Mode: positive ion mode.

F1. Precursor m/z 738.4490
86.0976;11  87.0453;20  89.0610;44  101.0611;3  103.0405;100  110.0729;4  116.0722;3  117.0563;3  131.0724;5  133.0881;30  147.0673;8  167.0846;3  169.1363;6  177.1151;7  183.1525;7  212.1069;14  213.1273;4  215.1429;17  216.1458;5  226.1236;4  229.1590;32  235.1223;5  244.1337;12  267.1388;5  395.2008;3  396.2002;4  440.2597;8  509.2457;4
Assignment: Ion formula probably C32H68NO17+. A better scan would help confirm this. Elutes at 323 s.

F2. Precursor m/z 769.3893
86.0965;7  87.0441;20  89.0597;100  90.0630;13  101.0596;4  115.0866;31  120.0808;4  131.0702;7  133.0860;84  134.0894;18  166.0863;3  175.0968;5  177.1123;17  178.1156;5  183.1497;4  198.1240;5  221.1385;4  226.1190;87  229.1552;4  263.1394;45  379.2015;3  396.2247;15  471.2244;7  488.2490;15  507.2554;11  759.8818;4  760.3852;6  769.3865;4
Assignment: Ion formula probably C37H53N8O10+. Estimated probability 0.56. Elutes at 323 s.
Annotated peaks: m/z 769.3865 C37H53N8O10+ (precursor); m/z 263.1394 C14H19N2O3+; m/z 229.1552 C11H21N2O3+; m/z 226.1190 C10H16N3O3+; m/z 198.1240 C9H16N3O2+; m/z 183.1497 C10H19N2O+; m/z 175.0968 C8H15O4+; m/z 131.0702 C6H11O3+; m/z 120.0808 C8H10N+; m/z 115.0866 C5H11N2O+; m/z 101.0596 C5H9O2+; m/z 87.0441 C4H7O2+; m/z 86.0965 C5H12N+

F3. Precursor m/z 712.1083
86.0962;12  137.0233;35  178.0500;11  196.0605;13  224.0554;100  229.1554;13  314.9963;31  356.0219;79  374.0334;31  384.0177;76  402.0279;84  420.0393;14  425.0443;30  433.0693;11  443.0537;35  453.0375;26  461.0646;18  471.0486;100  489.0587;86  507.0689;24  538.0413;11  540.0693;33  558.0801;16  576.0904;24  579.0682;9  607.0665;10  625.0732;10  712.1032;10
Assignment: By mass alone: 86.0962 C5H12N+. No formula scored well. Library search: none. Elutes at 320 s.

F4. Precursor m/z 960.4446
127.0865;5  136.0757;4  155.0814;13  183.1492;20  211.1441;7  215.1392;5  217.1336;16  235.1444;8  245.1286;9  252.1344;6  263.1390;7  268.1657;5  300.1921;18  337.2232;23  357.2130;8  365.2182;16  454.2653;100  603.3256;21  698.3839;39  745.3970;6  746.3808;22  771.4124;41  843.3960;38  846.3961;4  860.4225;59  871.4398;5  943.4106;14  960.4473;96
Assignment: Ion C45H63N9NaO13+, likely [M+Na]+ of C45H63N9O13; structure open. Another ion of the same compound would help confirm this. Estimated probability 0.76. Elutes at 320 s.
Annotated peaks: m/z 960.4473 C45H63N9NaO13+ (precursor); m/z 860.4225 C44H58N7O11+ loss of CH5N2NaO2; m/z 843.3960 C44H55N6O11+ loss of CH8N3NaO2; m/z 268.1657 C13H22N3O3+; m/z 263.1390 C14H19N2O3+; m/z 252.1344 C12H18N3O3+; m/z 245.1286 C14H17N2O2+; m/z 235.1444 C13H19N2O2+; m/z 217.1336 C13H17N2O+; m/z 215.1392 C10H19N2O3+; m/z 211.1441 C11H19N2O2+; m/z 183.1492 C10H19N2O+; m/z 155.0814 C7H11N2O2+; m/z 136.0757 C8H10NO+; m/z 127.0865 C6H11N2O+

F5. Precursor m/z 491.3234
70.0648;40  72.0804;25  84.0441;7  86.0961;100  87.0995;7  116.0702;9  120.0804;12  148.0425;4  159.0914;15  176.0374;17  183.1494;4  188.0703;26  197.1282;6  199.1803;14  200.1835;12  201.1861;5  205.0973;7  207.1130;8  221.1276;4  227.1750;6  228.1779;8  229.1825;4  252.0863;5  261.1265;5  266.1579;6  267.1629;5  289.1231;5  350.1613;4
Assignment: Ion C26H43N4O5+, likely [M+H]+ of C26H42N4O5; structure open. Estimated probability 0.71. Elutes at 321 s.
Possible structures for C26H42N4O5 [M+H]+ (probability): CC(C)CC(N)C(=O)NC(CC(C)C)C(=O)NC(C(=O)NC(Cc1ccccc1)C(=O)O)C(C)C 0.11; none of these 0.89
Annotated peaks: m/z 252.0863 C12H14NO5+; m/z 227.1750 C12H23N2O2+; m/z 207.1130 C11H15N2O2+; m/z 205.0973 C11H13N2O2+; m/z 199.1803 C11H23N2O+; m/z 197.1282 C10H17N2O2+; m/z 188.0703 C11H10NO2+; m/z 159.0914 C10H11N2+; m/z 120.0804 C8H10N+; m/z 116.0702 C5H10NO2+; m/z 86.0961 C5H12N+; m/z 84.0441 C4H6NO+; m/z 72.0804 C4H10N+; m/z 70.0648 C4H8N+

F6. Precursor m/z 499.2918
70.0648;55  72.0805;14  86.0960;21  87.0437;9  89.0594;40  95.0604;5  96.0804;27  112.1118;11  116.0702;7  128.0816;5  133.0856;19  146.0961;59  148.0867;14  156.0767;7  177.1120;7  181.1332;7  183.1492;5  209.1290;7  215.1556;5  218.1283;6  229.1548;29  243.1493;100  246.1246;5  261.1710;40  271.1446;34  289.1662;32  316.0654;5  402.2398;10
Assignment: Ion C27H39N4O5+, likely [M+H]+ of C27H38N4O5; structure open. A better scan would help confirm this. Estimated probability 0.79. Elutes at 326 s.
Annotated peaks: m/z 402.2398 C22H32N3O4+ loss of C5H7NO; m/z 289.1662 C15H21N4O2+; m/z 271.1446 C16H19N2O2+; m/z 261.1710 C14H21N4O+; m/z 246.1246 C13H16N3O2+; m/z 243.1493 C15H19N2O+; m/z 229.1548 C11H21N2O3+; m/z 218.1283 C12H16N3O+; m/z 209.1290 C11H17N2O2+; m/z 183.1492 C10H19N2O+; m/z 181.1332 C10H17N2O+; m/z 156.0767 C6H10N3O2+; m/z 148.0867 C8H10N3+; m/z 146.0961 C10H12N+; m/z 128.0816 C5H10N3O+; m/z 116.0702 C5H10NO2+; m/z 112.1118 C7H14N+; m/z 96.0804 C6H10N+; m/z 95.0604 C5H7N2+; m/z 87.0437 C4H7O2+; m/z 86.0960 C5H12N+; m/z 72.0805 C4H10N+; m/z 70.0648 C4H8N+

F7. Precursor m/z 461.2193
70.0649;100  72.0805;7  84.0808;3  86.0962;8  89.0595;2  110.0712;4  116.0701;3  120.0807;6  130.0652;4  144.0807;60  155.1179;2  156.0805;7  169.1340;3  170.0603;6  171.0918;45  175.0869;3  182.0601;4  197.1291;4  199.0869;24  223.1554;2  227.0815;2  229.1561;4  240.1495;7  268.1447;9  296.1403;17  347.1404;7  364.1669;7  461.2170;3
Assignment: Formula candidates: C26H29N4O4+ (97% of fragment height). Top candidate: [M+H]+ of C26H28N4O4. If C26H29N4O4+: fragment formulas: 347.1404 C21H19N2O3+, 296.1403 C17H18N3O2+, 268.1447 C16H18N3O+, 240.1495 C15H18N3+, 199.0869 C12H11N2O+, 182.0601 C12H8NO+, 171.0918 C11H11N2+, 170.0603 C11H8NO+, 156.0805 C11H10N+, 144.0807 C10H10N+, 130.0652 C9H8N+, 120.0807 C8H10N+, 110.0712 C5H8N3+, 86.0962 C5H12N+, 72.0805 C4H10N+, 70.0649 C4H8N+. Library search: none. Elutes at 321 s.

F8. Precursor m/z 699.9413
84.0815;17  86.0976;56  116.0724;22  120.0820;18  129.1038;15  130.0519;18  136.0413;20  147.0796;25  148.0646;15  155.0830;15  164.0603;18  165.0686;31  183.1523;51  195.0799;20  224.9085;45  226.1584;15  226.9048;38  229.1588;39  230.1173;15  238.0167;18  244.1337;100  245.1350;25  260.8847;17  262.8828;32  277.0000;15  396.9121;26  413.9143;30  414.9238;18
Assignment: By mass alone: 84.0815 C5H10N+. No formula scored well. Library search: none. Elutes at 325 s.

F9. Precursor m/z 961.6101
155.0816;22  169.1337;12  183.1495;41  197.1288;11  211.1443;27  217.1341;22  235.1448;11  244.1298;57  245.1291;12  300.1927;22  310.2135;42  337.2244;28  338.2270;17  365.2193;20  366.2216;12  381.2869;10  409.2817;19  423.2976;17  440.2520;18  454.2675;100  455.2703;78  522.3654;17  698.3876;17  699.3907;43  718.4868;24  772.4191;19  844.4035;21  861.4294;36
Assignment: By mass alone: 169.1337 C9H17N2O+, 155.0816 C7H11N2O2+. No formula scored well. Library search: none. Elutes at 322 s.

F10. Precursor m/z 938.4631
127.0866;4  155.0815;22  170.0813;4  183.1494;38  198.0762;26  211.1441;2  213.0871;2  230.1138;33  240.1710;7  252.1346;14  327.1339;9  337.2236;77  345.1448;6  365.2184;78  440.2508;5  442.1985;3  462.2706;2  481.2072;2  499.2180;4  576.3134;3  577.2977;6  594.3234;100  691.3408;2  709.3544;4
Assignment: Ion C45H64N9O13+, likely [M+H]+ of C45H63N9O13; structure open. Estimated probability 0.81. Elutes at 319 s.
Annotated peaks: m/z 252.1346 C12H18N3O3+; m/z 240.1710 C12H22N3O2+; m/z 230.1138 C9H16N3O4+; m/z 198.0762 C9H12NO4+; m/z 183.1494 C10H19N2O+; m/z 155.0815 C7H11N2O2+; m/z 127.0866 C6H11N2O+

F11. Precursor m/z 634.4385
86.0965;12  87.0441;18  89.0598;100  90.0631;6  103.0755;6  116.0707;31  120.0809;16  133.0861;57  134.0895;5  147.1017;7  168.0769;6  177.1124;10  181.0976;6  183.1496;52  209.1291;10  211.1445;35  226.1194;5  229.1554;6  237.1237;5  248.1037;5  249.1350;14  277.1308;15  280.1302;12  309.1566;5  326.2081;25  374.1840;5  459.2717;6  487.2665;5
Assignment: Ion formula probably C29H64NO13+. Estimated probability 0.56. Elutes at 322 s.
Annotated peaks: m/z 326.2081 C18H30O5+•; m/z 280.1302 C15H20O5+•; m/z 277.1308 C15H19NO4+•; m/z 249.1350 C14H19NO3+•; m/z 177.1124 C8H17O4+; m/z 147.1017 C7H15O3+; m/z 120.0809 C8H10N+; m/z 116.0707 C5H10NO2+; m/z 103.0755 C5H11O2+; m/z 89.0598 C4H9O2+; m/z 87.0441 C4H7O2+; m/z 86.0965 C5H12N+

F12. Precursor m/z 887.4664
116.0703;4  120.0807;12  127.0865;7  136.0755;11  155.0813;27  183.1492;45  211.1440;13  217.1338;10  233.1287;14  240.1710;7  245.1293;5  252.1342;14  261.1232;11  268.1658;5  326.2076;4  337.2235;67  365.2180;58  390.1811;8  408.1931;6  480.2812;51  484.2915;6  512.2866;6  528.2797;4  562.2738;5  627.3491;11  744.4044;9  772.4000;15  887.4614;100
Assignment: Ion C46H63N8O10+, likely [M+H]+ of C46H62N8O10; structure open. Likely class: Carboxylic acids and derivatives. Estimated probability 0.77. Elutes at 324 s.
Possible structures for C46H62N8O10 [M+H]+ (probability): CCC(C)C(NC(=O)C1CCCN1C(=O)CNC(=O)C1CCCN1C(=O)C(Cc1ccccc1)NC(=O)C1CCCN1C(=O)C(N)Cc1ccc(O)cc1)C(=O)N1CCCC1C(=O)O 0.30; CC(C)CC(NC(=O)C1CCCN1C(=O)CNC(=O)C1CCCN1C(=O)C(Cc1ccccc1)NC(=O)C1CCCN1C(=O)C(N)Cc1ccc(O)cc1)C(=O)N1CCCC1C(=O)O (in silico) 0.03; none of these 0.67
Annotated peaks: m/z 887.4614 C46H63N8O10+ (precursor); m/z 772.4000 C41H54N7O8+ loss of C5H9NO2; m/z 744.4044 C37H56N6O10+•; m/z 390.1811 C23H24N3O3+; m/z 268.1658 C13H22N3O3+; m/z 261.1232 C14H17N2O3+; m/z 252.1342 C12H18N3O3+; m/z 245.1293 C14H17N2O2+; m/z 240.1710 C12H22N3O2+; m/z 233.1287 C13H17N2O2+; m/z 217.1338 C13H17N2O+; m/z 211.1440 C11H19N2O2+; m/z 183.1492 C10H19N2O+; m/z 155.0813 C7H11N2O2+; m/z 136.0755 C8H10NO+; m/z 127.0865 C6H11N2O+; m/z 120.0807 C8H10N+; m/z 116.0703 C5H10NO2+

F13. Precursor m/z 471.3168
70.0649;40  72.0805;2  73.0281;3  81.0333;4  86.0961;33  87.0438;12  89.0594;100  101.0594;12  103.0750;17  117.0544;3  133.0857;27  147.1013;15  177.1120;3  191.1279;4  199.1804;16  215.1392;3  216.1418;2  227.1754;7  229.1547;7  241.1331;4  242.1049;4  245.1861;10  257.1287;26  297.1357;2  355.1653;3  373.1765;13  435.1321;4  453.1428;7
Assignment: By mass alone: 89.0594 C4H9O2+, 87.0438 C4H7O2+, 86.0961 C5H12N+, 70.0649 C4H8N+. No formula scored well. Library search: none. Elutes at 323 s.

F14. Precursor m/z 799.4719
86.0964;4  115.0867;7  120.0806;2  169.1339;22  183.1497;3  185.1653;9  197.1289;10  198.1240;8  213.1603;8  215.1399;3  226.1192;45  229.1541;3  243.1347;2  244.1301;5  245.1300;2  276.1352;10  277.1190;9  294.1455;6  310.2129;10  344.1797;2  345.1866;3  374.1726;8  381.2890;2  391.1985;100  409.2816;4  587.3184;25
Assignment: Ion C40H63N8O9+, likely [M+H]+ of C40H62N8O9; structure open. Estimated probability 0.89. Elutes at 319 s.
Annotated peaks: m/z 587.3184 C29H43N6O7+; m/z 310.2129 C16H28N3O3+; m/z 276.1352 C14H18N3O3+; m/z 226.1192 C10H16N3O3+; m/z 213.1603 C11H21N2O2+; m/z 198.1240 C9H16N3O2+; m/z 197.1289 C10H17N2O2+; m/z 185.1653 C10H21N2O+; m/z 169.1339 C9H17N2O+; m/z 115.0867 C5H11N2O+; m/z 86.0964 C5H12N+

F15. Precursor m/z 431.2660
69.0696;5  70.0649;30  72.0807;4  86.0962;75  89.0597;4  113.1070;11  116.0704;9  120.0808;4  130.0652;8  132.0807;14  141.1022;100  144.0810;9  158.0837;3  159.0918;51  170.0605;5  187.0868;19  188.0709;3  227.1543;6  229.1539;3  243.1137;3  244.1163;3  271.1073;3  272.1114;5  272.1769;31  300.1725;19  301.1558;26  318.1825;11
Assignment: Ion C23H35N4O4+, likely [M+H]+ of C23H34N4O4; structure open. Estimated probability 0.99. Elutes at 319 s.
Possible structures for C23H34N4O4 [M+H]+ (probability): CCC(C)C(N)C(=O)NC(Cc1c[nH]c2ccccc12)C(=O)NC(C(=O)O)C(C)CC 0.06; CCC(C)C(NC(=O)C(Cc1c[nH]c2ccccc12)NC(=O)C(N)CC(C)C)C(=O)O 0.04; none of these 0.90
Annotated peaks: m/z 301.1558 C17H21N2O3+ loss of C6H14N2O; m/z 300.1725 C19H24O3+•; m/z 272.1769 C16H22N3O+ loss of C7H13NO3; m/z 227.1543 C15H19N2+; m/z 187.0868 C11H11N2O+; m/z 170.0605 C11H8NO+; m/z 159.0918 C10H11N2+; m/z 144.0810 C10H10N+; m/z 141.1022 C7H13N2O+; m/z 132.0807 C9H10N+; m/z 130.0652 C9H8N+; m/z 116.0704 C5H10NO2+; m/z 113.1070 C6H13N2+; m/z 86.0962 C5H12N+; m/z 72.0807 C4H10N+; m/z 70.0649 C4H8N+; m/z 69.0696 C5H9+

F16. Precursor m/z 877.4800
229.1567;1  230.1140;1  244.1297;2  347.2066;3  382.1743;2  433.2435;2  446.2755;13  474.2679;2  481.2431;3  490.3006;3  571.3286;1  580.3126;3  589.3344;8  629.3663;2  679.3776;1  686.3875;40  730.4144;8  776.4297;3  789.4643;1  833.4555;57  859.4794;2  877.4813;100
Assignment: Ion C43H66N8NaO10+, likely [M+Na]+ of C43H66N8O10; structure open. Likely class: Polypeptides. Estimated probability 0.92. Elutes at 326 s.
Possible structures for C43H66N8O10 [M+Na]+ (probability): CC(C)C(NC(=O)C(NC(=O)C1CCCN1C(=O)C(N)C(C)O)C(C)C)C(=O)NC(C(=O)N1CCCC1C(=O)N1CCCC1C(=O)NC(Cc1ccccc1)C(=O)O)C(C)C 0.48; none of these 0.52
Annotated peaks: m/z 877.4813 C43H66N8NaO10+ (precursor); m/z 776.4297 C39H59N7NaO8+ loss of C4H7NO2

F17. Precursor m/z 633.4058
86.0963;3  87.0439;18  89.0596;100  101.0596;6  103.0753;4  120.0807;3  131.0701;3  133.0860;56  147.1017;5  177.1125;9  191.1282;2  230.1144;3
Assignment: Ion formula probably C29H61O14+. Likely class: Organooxygen compounds. Estimated probability 0.72. Elutes at 324 s.
Annotated peaks: m/z 177.1125 C8H17O4+; m/z 147.1017 C7H15O3+; m/z 101.0596 C5H9O2+; m/z 89.0596 C4H9O2+; m/z 87.0439 C4H7O2+

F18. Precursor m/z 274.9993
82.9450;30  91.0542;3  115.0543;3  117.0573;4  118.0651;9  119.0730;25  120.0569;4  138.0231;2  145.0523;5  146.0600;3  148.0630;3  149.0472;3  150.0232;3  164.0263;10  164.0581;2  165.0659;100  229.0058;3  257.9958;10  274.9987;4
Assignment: Likely calcium adduct ion: CaC7H10N3O4Cl+. Estimated probability 0.55. Elutes at 325 s.

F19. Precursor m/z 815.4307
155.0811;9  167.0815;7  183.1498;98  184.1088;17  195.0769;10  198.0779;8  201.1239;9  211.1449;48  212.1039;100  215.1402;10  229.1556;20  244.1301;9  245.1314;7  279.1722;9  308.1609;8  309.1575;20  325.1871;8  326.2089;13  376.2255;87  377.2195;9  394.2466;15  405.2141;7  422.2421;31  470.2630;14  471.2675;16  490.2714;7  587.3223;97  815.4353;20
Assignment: By mass alone: 167.0815 C8H11N2O2+. No formula scored well. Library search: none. Elutes at 320 s.

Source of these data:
Sample origin: Escherichia coli
MS platform: Orbitrap ID-X
Method: Orbitrap ID-X LC-MS/MS
Extract: XAD resin
Data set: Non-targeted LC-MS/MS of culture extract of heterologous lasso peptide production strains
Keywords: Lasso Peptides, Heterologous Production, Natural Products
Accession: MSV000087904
